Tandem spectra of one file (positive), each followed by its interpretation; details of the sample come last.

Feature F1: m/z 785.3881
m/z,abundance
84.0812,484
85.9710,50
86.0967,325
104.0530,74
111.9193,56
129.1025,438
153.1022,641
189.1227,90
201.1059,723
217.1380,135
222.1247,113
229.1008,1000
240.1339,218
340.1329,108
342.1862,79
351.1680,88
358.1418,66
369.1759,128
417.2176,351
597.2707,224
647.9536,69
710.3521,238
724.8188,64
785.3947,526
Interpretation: Low-mass fragments fit 153.1022 C8H13N2O+, 129.1025 C6H13N2O+, 86.0967 C5H12N+, 84.0812 C5H10N+. Commonly read as 86.0967 (leucine or isoleucine immonium), 84.0812 (lysine or pipecolate immonium), though other structures fit. tR 129 s.

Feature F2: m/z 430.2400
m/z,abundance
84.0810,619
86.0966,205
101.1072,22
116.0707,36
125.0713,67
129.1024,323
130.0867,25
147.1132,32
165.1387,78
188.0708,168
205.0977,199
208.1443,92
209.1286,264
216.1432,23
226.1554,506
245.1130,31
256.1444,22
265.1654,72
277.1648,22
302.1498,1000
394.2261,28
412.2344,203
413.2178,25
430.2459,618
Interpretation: Low-mass fragments fit 165.1387 C10H17N2+, 129.1024 C6H13N2O+, 125.0713 C6H9N2O+, 86.0966 C5H12N+, 84.0810 C5H10N+. Commonly read as 86.0966 (leucine or isoleucine immonium), 84.0810 (lysine or pipecolate immonium), though other structures fit. tR 87 s.

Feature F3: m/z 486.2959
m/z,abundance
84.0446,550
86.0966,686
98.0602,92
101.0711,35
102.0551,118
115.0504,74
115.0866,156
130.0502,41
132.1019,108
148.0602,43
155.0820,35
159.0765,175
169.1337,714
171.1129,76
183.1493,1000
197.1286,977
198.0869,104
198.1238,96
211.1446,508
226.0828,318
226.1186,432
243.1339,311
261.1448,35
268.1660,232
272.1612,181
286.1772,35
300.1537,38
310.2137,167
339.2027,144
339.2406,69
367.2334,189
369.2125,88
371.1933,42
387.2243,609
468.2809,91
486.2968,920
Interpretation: Low-mass fragments fit 171.1129 C8H15N2O2+, 169.1337 C9H17N2O+, 159.0765 C6H11N2O3+, 132.1019 C6H14NO2+, 115.0866 C5H11N2O+, 115.0504 C4H7N2O2+, 102.0551 C4H8NO2+, 98.0602 C5H8NO+, 86.0966 C5H12N+, 84.0446 C4H6NO+. Commonly read as 86.0966 (leucine or isoleucine immonium), 84.0446 (glutamate or glutamine fragment), though other structures fit. tR 111 s.

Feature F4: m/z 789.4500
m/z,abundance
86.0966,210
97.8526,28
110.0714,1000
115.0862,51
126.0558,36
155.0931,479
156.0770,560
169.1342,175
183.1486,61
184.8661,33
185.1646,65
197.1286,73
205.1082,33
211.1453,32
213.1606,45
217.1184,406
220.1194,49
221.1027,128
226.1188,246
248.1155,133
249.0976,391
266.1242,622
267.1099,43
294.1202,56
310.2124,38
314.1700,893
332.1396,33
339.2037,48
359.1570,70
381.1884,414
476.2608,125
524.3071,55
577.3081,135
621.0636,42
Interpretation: Low-mass fragments fit 169.1342 C9H17N2O+, 156.0770 C6H10N3O2+, 115.0862 C5H11N2O+, 110.0714 C5H8N3+, 86.0966 C5H12N+. Commonly read as 110.0714 (histidine immonium), 86.0966 (leucine or isoleucine immonium), though other structures fit. tR 114 s.

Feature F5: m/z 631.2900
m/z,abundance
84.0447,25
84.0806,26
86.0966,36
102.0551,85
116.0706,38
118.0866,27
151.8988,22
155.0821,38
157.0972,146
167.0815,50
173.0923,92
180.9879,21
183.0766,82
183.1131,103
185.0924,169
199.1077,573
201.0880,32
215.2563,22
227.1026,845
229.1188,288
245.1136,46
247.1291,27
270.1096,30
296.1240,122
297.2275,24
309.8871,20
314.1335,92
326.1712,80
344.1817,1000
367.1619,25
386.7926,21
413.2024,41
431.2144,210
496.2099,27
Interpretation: Low-mass fragments fit 173.0923 C7H13N2O3+, 157.0972 C7H13N2O2+, 102.0551 C4H8NO2+. tR 94 s.

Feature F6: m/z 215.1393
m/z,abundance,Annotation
86.0966,113,C5H12N+
102.0550,56,C4H8NO2+
116.0706,1000,C5H10NO2+ (C5H9NO lost)
121.0648,22,
215.1392,172,C10H19N2O3+ (precursor)
Interpretation: Likely formula C10H18N2O3 ([M+H]+, ion C10H19N2O3+). Class: Carboxylic acids and derivatives. tR 31 s.
Possible structures for C10H18N2O3 [M+H]+ (probability): 0.28 Valylproline, CC(C)C(N)C(=O)N1CCCC1C(=O)O | 0.72 none of these

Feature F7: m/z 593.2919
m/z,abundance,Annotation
84.0447,36,C4H6NO+
84.0811,44,C5H10N+
86.0966,90,C5H12N+
116.0706,44,C5H10NO2+
120.0805,36,C8H10N+
129.1026,75,C6H13N2O+
191.2277,19,
217.1190,23,
237.0877,22,
276.7023,23,
334.1397,342,C16H20N3O5+
349.2244,27,
350.2048,38,
351.2047,69,C20H28N2NaO2+
371.8780,22,
375.2359,222,
441.8215,22,
447.2180,35,C15H32N6NaO8+
464.1855,18,
464.2490,126,C20H35N5NaO6+
479.2491,76,
487.2552,67,C23H36N4NaO6+
504.2784,241,C23H39N5NaO6+ (C2H3NO3 lost)
531.2073,20,
576.2639,235,C25H39N5NaO9+ (NH3 lost)
593.2908,1000,C25H42N6NaO9+ (precursor)
Interpretation: Likely formula C25H42N6O9 ([M+Na]+, ion C25H42N6NaO9+). A better scan would help confirm this. tR 106 s.

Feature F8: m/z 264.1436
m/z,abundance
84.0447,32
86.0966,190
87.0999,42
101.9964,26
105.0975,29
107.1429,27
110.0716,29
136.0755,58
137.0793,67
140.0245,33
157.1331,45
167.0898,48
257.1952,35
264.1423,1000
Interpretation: Low-mass fragments fit 86.0966 C5H12N+, 84.0447 C4H6NO+. Commonly read as 86.0966 (leucine or isoleucine immonium), 84.0447 (glutamate or glutamine fragment), though other structures fit. tR 87 s.

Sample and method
The study covers: Pseudomonas, Bacillus
Mass spectrometer: Q Exactive
Preparation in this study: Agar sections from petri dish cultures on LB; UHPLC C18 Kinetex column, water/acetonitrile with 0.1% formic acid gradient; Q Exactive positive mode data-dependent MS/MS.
Time: 24 h
Medium: LB agar
Title: Pseud Bac timecourse 2
MassIVE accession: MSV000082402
